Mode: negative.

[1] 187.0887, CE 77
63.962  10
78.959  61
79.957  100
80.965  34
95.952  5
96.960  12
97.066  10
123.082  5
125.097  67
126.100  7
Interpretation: Fragments with one fitting formula: 125.097 C8H13O-, 123.082 C8H11O-, 97.066 C6H9O-. The spectrum may be mixed. Retention time: 232 s.

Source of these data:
Organism listed for the study: Mus musculus
Mass spectrometer: Thermo Q Exactive Orbitrap
Preparation in this study: Stool homogenized in 50% acetonitrile, extracted with cold methanol containing labelled internal standards; 10 uL injected on HILIC (ZIC-pHILIC) LC-MS, Q Exactive Orbitrap, full scan with polarity switching, 85-1275 m/z; IDEOM processing.
Sample: material: Feces; chromatography: HILIC; Merck SeQuant ZIC-pHILIC (150 x 2.1mm,5um)
Study: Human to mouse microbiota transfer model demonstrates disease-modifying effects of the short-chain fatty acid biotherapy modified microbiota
